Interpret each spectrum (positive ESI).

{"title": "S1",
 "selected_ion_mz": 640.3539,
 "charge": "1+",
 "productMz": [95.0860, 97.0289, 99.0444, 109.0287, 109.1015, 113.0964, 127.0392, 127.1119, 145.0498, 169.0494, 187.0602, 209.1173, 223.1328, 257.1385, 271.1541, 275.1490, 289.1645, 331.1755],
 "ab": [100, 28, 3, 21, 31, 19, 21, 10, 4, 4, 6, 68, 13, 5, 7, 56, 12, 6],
 "annotation": ["C7H11+", "C5H5O2+", "", "C6H5O2+", "C8H13+", "C7H13O+", "C6H7O3+", "C8H15O+", "C6H9O4+", "", "C8H11O5+", "C12H17O3+", "C13H19O3+", "C13H21O5+", "C14H23O5+", "C13H23O6+", "C14H25O6+", "C16H27O7+"]}
Annotation: [M+NH4]+ of C29H50O14; a weak lead is CCC(C)CCCC(=O)OC1C(OC2(CO)OC(COC(C)=O)C(O)C2O)OC(CO)C(O)C1OC(=O)CCCC(C)C or something close to it. Class: Saccharolipids. Estimated probability 0.52. RT 7.5 min.

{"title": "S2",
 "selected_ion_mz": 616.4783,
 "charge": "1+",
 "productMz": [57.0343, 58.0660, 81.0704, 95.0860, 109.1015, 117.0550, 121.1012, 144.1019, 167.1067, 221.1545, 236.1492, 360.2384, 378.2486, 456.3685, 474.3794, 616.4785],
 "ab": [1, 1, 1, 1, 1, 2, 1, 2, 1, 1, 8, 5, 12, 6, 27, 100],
 "annotation": ["", "", "", "", "", "C5H9O3+", "", "C7H14NO2+", "", "", "C10H22NO5+", "C18H34NO6+", "C18H36NO7+", "C26H50NO5+", "C26H52NO6+", "C34H66NO8+ (precursor)"]}
Annotation: Ion formula probably C34H66NO8+. RT 7.6 min.

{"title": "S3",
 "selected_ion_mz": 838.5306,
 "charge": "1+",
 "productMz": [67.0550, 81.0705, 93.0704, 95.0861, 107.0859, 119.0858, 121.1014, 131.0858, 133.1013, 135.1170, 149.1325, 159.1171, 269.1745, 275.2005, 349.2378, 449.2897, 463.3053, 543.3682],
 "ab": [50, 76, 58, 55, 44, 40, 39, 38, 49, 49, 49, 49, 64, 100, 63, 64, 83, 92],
 "annotation": ["C5H7+", "C6H9+", "C7H9+", "C7H11+", "C8H11+", "C9H11+", "C9H13+", "C10H11+", "C10H13+", "C10H15+", "C11H17+", "C12H15+", "C15H25O4+", "C18H27O2+", "C21H33O4+", "C26H41O6+", "C27H43O6+", "C33H51O6+"]}
Annotation: Ion formula probably C45H76NO13+. Estimated probability 0.51. RT 7.7 min.

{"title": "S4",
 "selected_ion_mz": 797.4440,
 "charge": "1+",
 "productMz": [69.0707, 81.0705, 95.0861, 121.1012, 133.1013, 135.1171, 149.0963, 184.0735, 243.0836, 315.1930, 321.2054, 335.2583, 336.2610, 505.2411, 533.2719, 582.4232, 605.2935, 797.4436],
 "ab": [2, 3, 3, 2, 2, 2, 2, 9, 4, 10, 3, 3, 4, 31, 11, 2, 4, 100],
 "annotation": ["C5H9+", "C6H9+", "C7H11+", "C9H13+", "C10H13+", "C10H15+", "C10H13O+", "C9H12O4+•", "C9H16NaO6+", "C18H28NaO3+", "C19H29O4+", "C21H35O3+", "", "C25H38NaO9+", "C27H42NaO9+", "", "C30H46NaO11+", "C43H66NaO12+ (precursor)"]}
Annotation: [M+Na]+ of C43H66O12; a weak lead is arabidopside A, CCC=CCC1C(=O)C=CC1CCCCCCCC(=O)OCC(COC1OC(CO)C(O)C(O)C1O)OC(=O)CCCCCC1C=CC(=O)C1CC=CCC or something close to it. Estimated probability 0.50. RT 7.8 min.
Ranked candidates for C43H66O12 [M+Na]+: 0.38 arabidopside A, CCC=CCC1C(=O)C=CC1CCCCCCCC(=O)OCC(COC1OC(CO)C(O)C(O)C1O)OC(=O)CCCCCC1C=CC(=O)C1CC=CCC; 0.04 CCC=CCC1C(=O)C=CC1CCCCCCCC(=O)OC(COC(=O)CCCCCC1C=CC(=O)C1CC=CCC)COC1OC(CO)C(O)C(O)C1O (in silico); 0.58 not listed

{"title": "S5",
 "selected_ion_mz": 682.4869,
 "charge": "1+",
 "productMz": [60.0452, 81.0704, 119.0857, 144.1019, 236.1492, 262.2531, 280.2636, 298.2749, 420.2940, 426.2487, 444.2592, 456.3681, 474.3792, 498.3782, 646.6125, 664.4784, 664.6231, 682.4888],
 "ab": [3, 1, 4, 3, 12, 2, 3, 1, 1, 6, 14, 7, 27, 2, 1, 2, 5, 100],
 "annotation": ["C2H6NO+", "", "C9H11+", "C7H14NO2+", "C10H22NO5+", "C18H32N+", "C18H34NO+", "C18H36NO2+", "", "C22H36NO7+", "C22H38NO8+", "C26H50NO5+", "C26H52NO6+", "C28H52NO6+", "", "C38H66NO8+ loss of H2O", "", "C38H68NO9+ (precursor)"]}
Annotation: Ion formula probably C38H68NO9+. RT 7.8 min.

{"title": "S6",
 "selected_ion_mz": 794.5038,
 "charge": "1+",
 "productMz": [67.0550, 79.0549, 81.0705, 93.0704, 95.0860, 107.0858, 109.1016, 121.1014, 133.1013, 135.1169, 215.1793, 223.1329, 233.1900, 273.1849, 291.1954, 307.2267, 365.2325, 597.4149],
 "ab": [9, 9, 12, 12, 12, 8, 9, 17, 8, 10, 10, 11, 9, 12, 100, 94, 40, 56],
 "annotation": ["C5H7+", "C6H7+", "C6H9+", "C7H9+", "C7H11+", "C8H11+", "C8H13+", "C9H13+", "C10H13+", "C10H15+", "C16H23+", "C13H19O3+", "C16H25O+", "C18H25O2+", "C18H27O3+", "C19H31O3+", "C21H33O5+", "C37H57O6+"]}
Annotation: Likely formula C43H68O12 ([M+NH4]+, ion C43H72NO12+). Estimated probability 0.89. RT 7.9 min.

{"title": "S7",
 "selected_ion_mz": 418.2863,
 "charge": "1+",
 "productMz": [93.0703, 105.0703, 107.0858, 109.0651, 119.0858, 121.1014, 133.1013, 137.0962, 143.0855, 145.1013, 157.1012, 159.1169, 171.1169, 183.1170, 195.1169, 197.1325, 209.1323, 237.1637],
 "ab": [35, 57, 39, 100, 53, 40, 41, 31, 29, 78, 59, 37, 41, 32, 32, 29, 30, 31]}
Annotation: By mass alone: 171.1169 C13H15+, 159.1169 C12H15+, 157.1012 C12H13+, 145.1013 C11H13+, 143.0855 C11H11+, 137.0962 C9H13O+, 133.1013 C10H13+, 121.1014 C9H13+, 119.0858 C9H11+, 109.0651 C7H9O+, 107.0858 C8H11+, 105.0703 C8H9+, 93.0703 C7H9+. Candidate ion formulas, none certain: C27H36N3O+ 0.10; C25H41NO2P+ 0.09. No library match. RT 7.9 min.

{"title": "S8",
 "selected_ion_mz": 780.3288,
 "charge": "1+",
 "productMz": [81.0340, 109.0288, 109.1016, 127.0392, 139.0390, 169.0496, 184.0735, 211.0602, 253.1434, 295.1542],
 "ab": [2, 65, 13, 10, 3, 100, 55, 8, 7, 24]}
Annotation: By mass alone: 169.0496 C8H9O4+, 127.0392 C6H7O3+, 109.1016 C8H13+, 109.0288 C6H5O2+. No formula scored well. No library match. RT 8.0 min.

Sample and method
Species named by the depositors: Viridiplantae
Acquired on: Orbitrap Fusion
Setting: botanical garden, adult live plants
Dataset: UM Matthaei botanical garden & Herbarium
Tags: Plant peptides
